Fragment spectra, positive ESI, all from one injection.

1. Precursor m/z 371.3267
strong (>30%): 268.2626 [C17H34NO+ loss of C4H9NO2]
medium (5-30%): 269.2667 371.3272 [precursor]
weak (<5%): 270.2701
Assignment: Best ion formula, uncertain: C21H43N2O3+. Eluted at 314 s.

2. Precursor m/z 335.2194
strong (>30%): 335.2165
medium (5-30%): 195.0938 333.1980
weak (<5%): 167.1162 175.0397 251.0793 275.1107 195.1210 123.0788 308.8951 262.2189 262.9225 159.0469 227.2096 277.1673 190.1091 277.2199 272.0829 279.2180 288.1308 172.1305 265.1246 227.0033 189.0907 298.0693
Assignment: Best ion formula, uncertain: C18H32NaO4+. This scan alone may not settle the call. Eluted at 314 s.

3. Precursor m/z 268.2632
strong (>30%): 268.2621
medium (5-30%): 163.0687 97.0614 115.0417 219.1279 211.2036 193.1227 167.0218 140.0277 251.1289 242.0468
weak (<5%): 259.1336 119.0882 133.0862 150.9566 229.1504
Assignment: Best ion formula, uncertain: C17H34NO+. This scan alone may not settle the call. Eluted at 314 s.

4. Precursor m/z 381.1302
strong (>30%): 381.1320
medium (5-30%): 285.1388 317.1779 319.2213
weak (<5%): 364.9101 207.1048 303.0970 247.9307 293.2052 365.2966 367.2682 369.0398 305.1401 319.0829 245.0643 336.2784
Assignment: Best ion formula, uncertain: C20H22NaO6+. This scan alone may not settle the call. Eluted at 315 s.

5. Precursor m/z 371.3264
strong (>30%): 268.2623 [C17H34NO+ loss of C4H9NO2]
medium (5-30%): 269.2654 371.3275 [precursor]
weak (<5%): 270.2692
Assignment: Best ion formula, uncertain: C21H43N2O3+. Eluted at 315 s.

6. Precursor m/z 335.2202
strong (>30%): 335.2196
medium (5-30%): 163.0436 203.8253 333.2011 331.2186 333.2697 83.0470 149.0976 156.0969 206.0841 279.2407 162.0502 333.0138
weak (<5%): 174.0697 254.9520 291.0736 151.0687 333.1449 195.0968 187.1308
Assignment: Best ion formula, uncertain: C20H31O4+. This scan alone may not settle the call. Eluted at 316 s.

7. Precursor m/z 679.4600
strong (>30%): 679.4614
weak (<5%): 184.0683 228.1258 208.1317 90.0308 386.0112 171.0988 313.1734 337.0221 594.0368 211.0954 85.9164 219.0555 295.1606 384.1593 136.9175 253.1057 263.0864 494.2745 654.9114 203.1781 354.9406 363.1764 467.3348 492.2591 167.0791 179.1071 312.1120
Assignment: The ion is C33H68NaO12+. This ion alone may not settle the call. Eluted at 317 s.

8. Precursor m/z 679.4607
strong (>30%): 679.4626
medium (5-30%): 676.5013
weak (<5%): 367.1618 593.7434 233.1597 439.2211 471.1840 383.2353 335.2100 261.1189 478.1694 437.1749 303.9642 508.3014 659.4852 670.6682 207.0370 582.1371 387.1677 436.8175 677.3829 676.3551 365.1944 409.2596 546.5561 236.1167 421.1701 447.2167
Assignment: The ion is C33H68NaO12+. This ion alone may not settle the call. Eluted at 318 s.

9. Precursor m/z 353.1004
strong (>30%): 233.0765 [C11H14NaO4+ loss of C7H4O2] 353.0979 [precursor]
medium (5-30%): 234.0812
weak (<5%): 131.0835 331.3024 261.2092 247.9342 351.2046 336.2903 75.0249 156.9495 309.2022 132.0897 87.0802 175.1476 200.9777 229.0826 129.0691 321.9143 107.0818 194.0925 195.1007 258.9036 351.2428 279.2192 277.0798 293.1685 335.2800
Assignment: Ion C18H18NaO6+, likely [M+Na]+ of C18H18O6; structure open. This scan alone may not settle the call. Eluted at 332 s.
Chance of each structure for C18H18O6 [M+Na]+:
- O=C(OCCOCCOC(=O)c1ccccc1O)c1ccccc1 (in silico): 0.14
- none of these: 0.86

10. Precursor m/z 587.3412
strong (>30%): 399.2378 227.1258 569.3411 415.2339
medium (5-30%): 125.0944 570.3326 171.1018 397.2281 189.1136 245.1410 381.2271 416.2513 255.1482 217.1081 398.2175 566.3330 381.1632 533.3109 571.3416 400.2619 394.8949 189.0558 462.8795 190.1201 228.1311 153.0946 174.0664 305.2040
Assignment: Best ion formula, uncertain: C30H51O11+. The call may need more than this one scan. Eluted at 332 s.

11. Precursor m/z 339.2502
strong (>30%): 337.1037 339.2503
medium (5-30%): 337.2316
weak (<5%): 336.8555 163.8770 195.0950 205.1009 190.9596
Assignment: Best ion formula, uncertain: C18H36NaO4+. Some main peaks are unassigned, so the spectrum may be mixed. Eluted at 333 s.

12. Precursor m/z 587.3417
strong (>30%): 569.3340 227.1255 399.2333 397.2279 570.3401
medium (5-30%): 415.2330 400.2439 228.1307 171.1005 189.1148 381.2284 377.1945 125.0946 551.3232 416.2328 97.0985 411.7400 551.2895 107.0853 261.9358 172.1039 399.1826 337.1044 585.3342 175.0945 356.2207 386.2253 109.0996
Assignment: Best ion formula, uncertain: C30H51O11+. The call may need more than this one scan. Some main peaks are unassigned, so the spectrum may be mixed. Eluted at 333 s.

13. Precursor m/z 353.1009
strong (>30%): 233.0778 [C11H14NaO4+ loss of C7H4O2] 353.0963 [precursor]
medium (5-30%): 147.1134 337.2090 331.2929 243.0479 143.0178 351.2111 292.1689 216.0730 320.2353 335.2757 261.0924
weak (<5%): 94.0645 169.1606 117.0684 290.1107 179.0980 277.9943 308.2216 234.0768 268.2626 311.7538 293.1685 336.0818 251.1508
Assignment: Ion C18H18NaO6+, likely [M+Na]+ of C18H18O6; structure open. This scan alone may not settle the call. Eluted at 334 s.
Chance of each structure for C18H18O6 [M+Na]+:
- O=C(OCCOCCOC(=O)c1ccccc1O)c1ccccc1 (in silico): 0.14
- none of these: 0.86

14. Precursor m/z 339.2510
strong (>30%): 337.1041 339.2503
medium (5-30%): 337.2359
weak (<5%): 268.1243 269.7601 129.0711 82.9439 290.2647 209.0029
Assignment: Best ion formula, uncertain: C18H36NaO4+. Some main peaks are unassigned, so the spectrum may be mixed. Eluted at 335 s.

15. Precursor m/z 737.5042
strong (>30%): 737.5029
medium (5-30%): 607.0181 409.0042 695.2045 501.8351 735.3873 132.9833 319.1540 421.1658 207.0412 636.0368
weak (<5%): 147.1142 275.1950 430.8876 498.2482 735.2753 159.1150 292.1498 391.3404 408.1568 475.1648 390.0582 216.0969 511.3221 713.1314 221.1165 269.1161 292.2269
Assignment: Best ion formula, uncertain: C36H74NaO13+. This ion alone may not settle the call. Eluted at 336 s.

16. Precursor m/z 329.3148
strong (>30%): 268.2634 [C17H34NO+ loss of C2H7NO] 329.3167 [precursor] 149.0585
medium (5-30%): 269.2594 [C16H33N2O+ loss of C3H8O] 105.0322 281.0491 165.0896 327.2111 104.0602 231.0528 307.1852 247.2171 265.7493 174.9588 142.0268
weak (<5%): 93.0696 [C7H9+] 179.0005 269.1966 301.0404 139.1156 151.1364 165.0363 261.1518 273.2187 293.1993 311.2935 166.0058 203.1052
Assignment: Ion C19H41N2O2+, likely [M+H]+ of C19H40N2O2; structure open. This scan alone may not settle the call. Eluted at 336 s.
Chance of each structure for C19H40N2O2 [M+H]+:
- N,N-dimethyl-3-(tetradecanoylamino)propan-1-amine oxide, CCCCCCCCCCCCCC(=O)NCCC[N+](C)(C)[O-]: 0.24
- 6-(2-hydroxyethylamino)-N-undecylhexanamide, CCCCCCCCCCCNC(=O)CCCCCNCCO: 0.03
- none of these: 0.73

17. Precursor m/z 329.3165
strong (>30%): 268.2633 [C17H34NO+ loss of C2H7NO] 329.3128 [precursor]
medium (5-30%): 149.0595 293.2103 269.2654 281.9170 248.9598 222.0505 269.0266 217.1177 124.0875 83.0444 211.1302 105.0709 166.9090 268.2184
weak (<5%): 187.1449 [C9H19N2O2+ loss of C10H22] 230.0517 268.7400 149.1247 207.1197 274.1363 280.9138 296.1695 246.1617 247.2012 155.0616 160.9611
Assignment: Ion C19H41N2O2+, likely [M+H]+ of C19H40N2O2; structure open. This scan alone may not settle the call. Eluted at 337 s.
Chance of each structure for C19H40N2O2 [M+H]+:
- N,N-dimethyl-3-(tetradecanoylamino)propan-1-amine oxide, CCCCCCCCCCCCCC(=O)NCCC[N+](C)(C)[O-]: 0.24
- 6-(2-hydroxyethylamino)-N-undecylhexanamide, CCCCCCCCCCCNC(=O)CCCCCNCCO: 0.03
- none of these: 0.73

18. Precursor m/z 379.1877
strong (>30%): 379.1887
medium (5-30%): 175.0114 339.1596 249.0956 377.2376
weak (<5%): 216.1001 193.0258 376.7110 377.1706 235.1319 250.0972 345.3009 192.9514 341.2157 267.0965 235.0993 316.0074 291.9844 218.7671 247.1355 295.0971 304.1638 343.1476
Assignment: Best ion formula, uncertain: C22H28NaO4+. This scan alone may not settle the call. Eluted at 340 s.

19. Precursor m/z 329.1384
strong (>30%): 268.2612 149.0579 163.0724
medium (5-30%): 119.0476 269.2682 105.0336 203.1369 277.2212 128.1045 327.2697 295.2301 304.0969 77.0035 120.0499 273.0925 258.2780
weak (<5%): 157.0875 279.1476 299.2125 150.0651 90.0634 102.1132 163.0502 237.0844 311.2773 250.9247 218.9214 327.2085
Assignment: Ion C19H21O5+, likely [M+H]+ of C19H20O5; structure open. Some main peaks are unassigned, so the spectrum may be mixed. Eluted at 341 s.

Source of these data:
Species: Homo sapiens
Mass spectrometer: maXis
Study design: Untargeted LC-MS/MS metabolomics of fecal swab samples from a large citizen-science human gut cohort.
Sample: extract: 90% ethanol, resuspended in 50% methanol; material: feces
Title: AmericanGut3K dataset
Repository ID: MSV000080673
